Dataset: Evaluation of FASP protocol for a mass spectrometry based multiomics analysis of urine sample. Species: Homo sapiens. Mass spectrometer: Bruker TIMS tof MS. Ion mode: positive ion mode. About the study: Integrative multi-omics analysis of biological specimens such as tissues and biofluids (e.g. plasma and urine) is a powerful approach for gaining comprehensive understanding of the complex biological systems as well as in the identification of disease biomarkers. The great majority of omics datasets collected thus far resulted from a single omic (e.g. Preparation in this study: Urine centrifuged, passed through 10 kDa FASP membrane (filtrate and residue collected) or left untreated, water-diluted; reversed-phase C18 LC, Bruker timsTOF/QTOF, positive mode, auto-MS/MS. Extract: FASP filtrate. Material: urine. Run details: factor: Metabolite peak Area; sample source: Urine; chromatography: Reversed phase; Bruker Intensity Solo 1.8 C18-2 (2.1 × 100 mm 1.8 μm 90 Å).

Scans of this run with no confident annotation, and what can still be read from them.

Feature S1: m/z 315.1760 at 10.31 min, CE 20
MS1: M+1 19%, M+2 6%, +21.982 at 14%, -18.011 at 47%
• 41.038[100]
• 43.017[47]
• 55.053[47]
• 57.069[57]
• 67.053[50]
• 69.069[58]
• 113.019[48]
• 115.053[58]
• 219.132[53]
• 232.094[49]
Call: Fragments with one fitting formula: 69.069 C5H9+, 57.069 C4H9+, 55.053 C4H7+, 43.017 C2H3O+, 41.038 C3H5+.

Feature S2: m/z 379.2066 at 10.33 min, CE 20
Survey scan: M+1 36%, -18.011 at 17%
• 55.935[30]
• 61.039[29]
• 79.052[23] "C6H7+"
• 107.048[23] "C7H7O+"
• 108.054[24]
• 119.083[28] "C9H11+"
• 181.103[27]
• 197.078[100] "C10H13O4+"
• 207.099[29] "C12H15O3+"
• 239.089[31] "C12H15O5+"
Call: [M+H]+ of C21H30O6; best candidate, uncertain: CCCCCCCCCC(=CC1=C(C)C(=O)C(OC)=C(OC)C1=O)C(=O)O. This scan alone may not settle the call. Estimated probability 0.58.
Possible structures for C21H30O6 [M+H]+ (probability): CCCCCCCCCC(=CC1=C(C)C(=O)C(OC)=C(OC)C1=O)C(=O)O: 0.58; not listed: 0.42

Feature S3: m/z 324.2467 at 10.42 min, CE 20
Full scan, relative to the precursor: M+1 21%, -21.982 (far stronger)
• 44.048[100] "C2H6N+"
• 55.054[76] "C4H7+"
• 105.069[51] "C8H9+"
• 110.100[57]
• 182.118[51]
• 190.090[41]
• 198.147[62]
• 203.034[38]
• 229.155[38]
• 324.247[82] "C17H35NNaO3+ (precursor)"
Call: [M+Na]+ of C17H35NO3; a weak lead is 3-[dodecyl(2-hydroxyethyl)amino]propanoic acid, CCCCCCCCCCCCN(CCO)CCC(=O)O or something close to it. This ion alone may not settle the call. Estimated probability 0.58.

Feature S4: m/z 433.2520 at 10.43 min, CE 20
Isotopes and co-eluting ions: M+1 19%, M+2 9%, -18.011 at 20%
• 81.070[63] "C6H9+"
• 107.092[56]
• 136.117[54]
• 163.146[68] "C12H19+"
• 165.068[56] "C13H9+"
• 171.104[63]
• 256.137[58]
• 257.224[100] "C19H29+"
• 258.226[89]
• 275.236[68] "C19H31O+"
Call: Ion formula probably C25H37O6+. This scan alone may not settle the call. Estimated probability 0.80.

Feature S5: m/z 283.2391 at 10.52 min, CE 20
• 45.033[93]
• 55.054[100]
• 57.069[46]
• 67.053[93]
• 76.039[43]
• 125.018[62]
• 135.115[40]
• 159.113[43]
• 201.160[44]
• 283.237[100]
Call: Ion formula probably C21H31+. This ion alone may not settle the call. Much of the strong signal is not assigned to this ion. The spectrum may be mixed.

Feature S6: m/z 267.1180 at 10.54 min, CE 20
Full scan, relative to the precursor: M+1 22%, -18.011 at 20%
• 45.033[93] "C2H5O+"
• 53.039[38] "C4H5+"
• 55.052[45]
• 67.054[44] "C5H7+"
• 123.079[59] "C8H11O+"
• 123.094[59]
• 149.093[89]
• 165.052[100] "C9H9O3+"
• 179.064[41]
• 259.897[41]
Call: Ion formula probably C14H19O5+. This scan alone may not settle the call. Estimated probability 0.80.

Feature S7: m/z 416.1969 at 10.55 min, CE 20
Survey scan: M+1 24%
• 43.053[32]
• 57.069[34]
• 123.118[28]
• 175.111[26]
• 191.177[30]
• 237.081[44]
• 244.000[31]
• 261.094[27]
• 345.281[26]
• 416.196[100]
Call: Fragments with one fitting formula: 57.069 C4H9+, 43.053 C3H7+. Candidate ion formulas, none certain: C18H30N3O8+ (score 0.09, explains 71%).

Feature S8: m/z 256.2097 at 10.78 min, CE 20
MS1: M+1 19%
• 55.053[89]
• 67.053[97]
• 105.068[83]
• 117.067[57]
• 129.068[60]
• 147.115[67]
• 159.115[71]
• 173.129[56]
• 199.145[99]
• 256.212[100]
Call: Fragments with one fitting formula: 55.053 C4H7+.

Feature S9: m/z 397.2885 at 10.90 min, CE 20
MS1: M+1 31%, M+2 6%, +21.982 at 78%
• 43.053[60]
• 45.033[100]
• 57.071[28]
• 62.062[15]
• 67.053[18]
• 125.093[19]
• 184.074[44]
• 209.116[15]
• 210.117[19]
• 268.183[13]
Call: Fragments with one fitting formula: 57.071 C4H9+, 45.033 C2H5O+, 43.053 C3H7+.

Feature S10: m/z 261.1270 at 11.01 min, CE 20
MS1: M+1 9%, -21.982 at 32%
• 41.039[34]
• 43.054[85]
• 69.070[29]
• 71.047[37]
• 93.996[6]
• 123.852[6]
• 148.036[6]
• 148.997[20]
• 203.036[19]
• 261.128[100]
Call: Fragments with one fitting formula: 69.070 C5H9+, 43.054 C3H7+, 41.039 C3H5+.

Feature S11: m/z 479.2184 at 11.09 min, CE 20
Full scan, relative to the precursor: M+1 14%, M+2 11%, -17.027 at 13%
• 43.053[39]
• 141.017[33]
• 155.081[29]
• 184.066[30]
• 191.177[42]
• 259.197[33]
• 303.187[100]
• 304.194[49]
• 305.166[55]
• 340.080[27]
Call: Losses from the precursor: C6H8O6 to 303.187. Fragments with one fitting formula: 43.053 C3H7+.

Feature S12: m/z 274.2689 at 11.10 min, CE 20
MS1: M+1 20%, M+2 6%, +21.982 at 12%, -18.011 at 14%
• 44.048[22] "C2H6N+"
• 45.032[19] "C2H5O+"
• 54.034[34] "C3H4N+"
• 69.069[26] "C5H9+"
• 70.063[27]
• 83.084[19] "C6H11+"
• 105.068[20]
• 106.085[43] "C4H12NO2+"
• 159.115[20]
• 274.270[100] "C16H36NO2+ (precursor)"
Call: Ion formula probably C16H36NO2+. This scan alone may not settle the call. Estimated probability 0.69.

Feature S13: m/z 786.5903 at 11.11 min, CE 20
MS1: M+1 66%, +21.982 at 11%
• 184.071[100] "C5H15NO4P+"
• 185.073[6]
• 784.575[15]
• 786.587[19]
Call: Ion formula probably C44H85NO8P+. Likely class: Glycerophospholipids. This scan alone may not settle the call. Estimated probability 0.86.

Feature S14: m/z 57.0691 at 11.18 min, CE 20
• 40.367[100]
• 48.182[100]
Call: Ion formula probably C4H9+. May be an in-source fragment. Much of the strong signal is not assigned to this ion.

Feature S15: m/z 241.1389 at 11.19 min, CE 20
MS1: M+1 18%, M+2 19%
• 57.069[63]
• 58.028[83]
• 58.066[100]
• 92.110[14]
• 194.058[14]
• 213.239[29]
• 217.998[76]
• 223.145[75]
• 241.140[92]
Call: Fragments with one fitting formula: 58.066 C3H8N+, 58.028 C2H4NO+, 57.069 C4H9+.

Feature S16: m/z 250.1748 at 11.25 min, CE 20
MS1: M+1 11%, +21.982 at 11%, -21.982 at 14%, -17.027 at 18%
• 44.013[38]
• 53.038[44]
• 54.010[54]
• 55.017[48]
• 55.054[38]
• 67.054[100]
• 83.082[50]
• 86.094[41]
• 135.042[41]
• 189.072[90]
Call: Fragments with one fitting formula: 55.054 C4H7+, 55.017 C3H3O+.

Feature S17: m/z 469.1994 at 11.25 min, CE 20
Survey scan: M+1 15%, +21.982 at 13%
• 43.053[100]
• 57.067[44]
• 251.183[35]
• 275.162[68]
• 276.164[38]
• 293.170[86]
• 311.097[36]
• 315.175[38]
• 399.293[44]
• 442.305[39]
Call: Losses from the precursor: C6H8O6 to 293.170. Fragments with one fitting formula: 43.053 C3H7+. Candidate ion formulas, none certain: C18H33N2O12+ (score 0.08, explains 76%).

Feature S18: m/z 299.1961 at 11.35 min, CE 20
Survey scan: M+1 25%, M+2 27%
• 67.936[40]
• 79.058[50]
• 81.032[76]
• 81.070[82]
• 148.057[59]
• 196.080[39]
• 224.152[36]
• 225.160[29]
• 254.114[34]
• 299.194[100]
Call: Fragments with one fitting formula: 81.070 C6H9+.

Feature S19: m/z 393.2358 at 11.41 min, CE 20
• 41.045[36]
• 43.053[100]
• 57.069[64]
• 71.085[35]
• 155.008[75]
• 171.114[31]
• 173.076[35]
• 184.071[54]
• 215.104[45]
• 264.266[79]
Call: Fragments with one fitting formula: 71.085 C5H11+, 57.069 C4H9+, 43.053 C3H7+.

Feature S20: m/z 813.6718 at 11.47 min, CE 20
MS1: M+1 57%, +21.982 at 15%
• 86.096[3]
• 104.105[3]
• 184.071[100] "C5H15NO4P+"
• 185.073[4]
• 447.254[4]
• 811.597[5]
• 811.658[5]
• 813.677[21] "C47H94N2O6P+ (precursor)"
Call: Probably SM 42:2;O2, C47H93N2O6P, as [M+H]+. Estimated probability 0.87.

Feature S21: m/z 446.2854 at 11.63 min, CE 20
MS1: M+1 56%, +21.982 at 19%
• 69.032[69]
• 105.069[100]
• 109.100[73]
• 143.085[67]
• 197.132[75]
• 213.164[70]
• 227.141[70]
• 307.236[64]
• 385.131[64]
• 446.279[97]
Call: Candidate ion formulas, none certain: C26H40NO5+ (score 0.39, explains 82%).

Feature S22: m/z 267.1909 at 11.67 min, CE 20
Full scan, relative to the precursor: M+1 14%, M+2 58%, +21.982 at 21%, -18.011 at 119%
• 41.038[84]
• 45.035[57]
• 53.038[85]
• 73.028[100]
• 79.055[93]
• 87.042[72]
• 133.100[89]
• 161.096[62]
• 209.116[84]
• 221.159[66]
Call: Fragments with one fitting formula: 87.042 C4H7O2+, 79.055 C6H7+, 73.028 C3H5O2+, 45.035 C2H5O+, 41.038 C3H5+.

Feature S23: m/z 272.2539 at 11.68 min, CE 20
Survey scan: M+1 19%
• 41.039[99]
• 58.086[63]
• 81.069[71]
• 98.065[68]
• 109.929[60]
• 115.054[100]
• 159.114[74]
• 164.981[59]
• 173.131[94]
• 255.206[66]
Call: Fragments with one fitting formula: 41.039 C3H5+.

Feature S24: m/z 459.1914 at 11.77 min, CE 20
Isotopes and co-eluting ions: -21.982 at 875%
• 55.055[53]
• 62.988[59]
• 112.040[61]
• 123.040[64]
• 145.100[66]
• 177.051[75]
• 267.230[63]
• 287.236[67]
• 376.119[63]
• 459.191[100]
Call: Fragments with one fitting formula: 112.040 C5H6NO2+, 55.055 C4H7+.

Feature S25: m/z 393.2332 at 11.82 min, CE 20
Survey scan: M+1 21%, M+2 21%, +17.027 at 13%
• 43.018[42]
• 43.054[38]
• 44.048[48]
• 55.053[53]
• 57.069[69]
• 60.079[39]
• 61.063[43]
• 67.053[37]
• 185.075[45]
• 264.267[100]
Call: Fragments with one fitting formula: 61.063 C3H9O+, 60.079 C3H10N+, 57.069 C4H9+, 55.053 C4H7+, 44.048 C2H6N+, 43.054 C3H7+, 43.018 C2H3O+.

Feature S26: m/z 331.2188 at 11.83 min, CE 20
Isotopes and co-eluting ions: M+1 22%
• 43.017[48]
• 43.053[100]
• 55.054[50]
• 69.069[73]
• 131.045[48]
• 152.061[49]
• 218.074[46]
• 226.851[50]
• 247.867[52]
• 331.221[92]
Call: Fragments with one fitting formula: 69.069 C5H9+, 55.054 C4H7+, 43.053 C3H7+, 43.017 C2H3O+.

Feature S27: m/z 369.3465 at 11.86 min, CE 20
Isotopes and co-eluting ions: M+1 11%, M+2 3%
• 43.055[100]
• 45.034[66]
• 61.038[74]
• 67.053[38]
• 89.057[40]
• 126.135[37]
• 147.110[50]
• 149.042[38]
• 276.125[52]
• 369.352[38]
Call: Fragments with one fitting formula: 147.110 C6H15N2O2+, 45.034 C2H5O+, 43.055 C3H7+. Candidate ion formulas, none certain: C22H45N2O2+ (score 0.31, explains 40%).

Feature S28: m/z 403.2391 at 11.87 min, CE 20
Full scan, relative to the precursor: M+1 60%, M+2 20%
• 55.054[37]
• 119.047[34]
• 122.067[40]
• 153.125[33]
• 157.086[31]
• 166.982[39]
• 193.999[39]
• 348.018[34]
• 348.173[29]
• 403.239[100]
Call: Fragments with one fitting formula: 55.054 C4H7+.

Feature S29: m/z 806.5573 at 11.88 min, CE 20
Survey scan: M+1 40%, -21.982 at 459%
• 111.116[41] "C8H15+"
• 121.099[28] "C9H13+"
• 184.070[92] "C5H15NO4P+"
• 187.143[35]
• 265.859[30]
• 284.154[32]
• 320.018[33]
• 373.187[26]
• 491.245[30]
• 806.558[100] "C46H81NO8P+ (precursor)"
Call: Ion formula probably C46H81NO8P+. This scan alone may not settle the call. Estimated probability 0.77.

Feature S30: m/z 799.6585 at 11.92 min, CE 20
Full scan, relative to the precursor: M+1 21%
• 184.072[100] "C5H15NO4P+"
• 185.074[18]
• 282.276[19] "C18H36NO+"
• 290.015[13]
• 309.269[13]
• 479.328[19] "C23H48N2O6P+"
• 615.484[16] "C34H68N2O5P+"
• 698.421[15]
• 784.569[29]
• 799.662[32] "C46H92N2O6P+ (precursor)"
Call: Ion formula probably C46H92N2O6P+. Estimated probability 0.58.

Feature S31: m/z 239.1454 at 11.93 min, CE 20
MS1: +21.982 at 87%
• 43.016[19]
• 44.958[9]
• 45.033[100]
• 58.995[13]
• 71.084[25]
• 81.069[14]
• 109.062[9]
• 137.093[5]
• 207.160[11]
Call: Fragments with one fitting formula: 71.084 C5H11+, 45.033 C2H5O+, 43.016 C2H3O+. Candidate ion formulas, none certain: C14H23OS+ (score 0.33, explains 55%); C10H23O6+ (score 0.15, explains 55%).

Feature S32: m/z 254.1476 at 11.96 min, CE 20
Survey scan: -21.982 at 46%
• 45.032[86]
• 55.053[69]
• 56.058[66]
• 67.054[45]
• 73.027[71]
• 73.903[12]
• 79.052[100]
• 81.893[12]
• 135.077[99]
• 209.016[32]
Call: Fragments with one fitting formula: 73.027 C3H5O2+, 55.053 C4H7+, 45.032 C2H5O+.

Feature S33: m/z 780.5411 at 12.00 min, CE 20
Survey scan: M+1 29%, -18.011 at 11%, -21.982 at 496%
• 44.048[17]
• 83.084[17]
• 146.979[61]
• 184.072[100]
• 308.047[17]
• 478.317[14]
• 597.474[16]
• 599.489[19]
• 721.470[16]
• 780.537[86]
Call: Losses from the precursor: C3H9N to 721.470. Fragments with one fitting formula: 83.084 C6H11+, 44.048 C2H6N+.

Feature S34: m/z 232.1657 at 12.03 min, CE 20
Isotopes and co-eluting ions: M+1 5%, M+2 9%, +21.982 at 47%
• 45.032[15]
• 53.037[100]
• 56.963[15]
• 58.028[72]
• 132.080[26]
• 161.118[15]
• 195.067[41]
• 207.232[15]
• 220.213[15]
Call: Fragments with one fitting formula: 58.028 C2H4NO+, 45.032 C2H5O+.
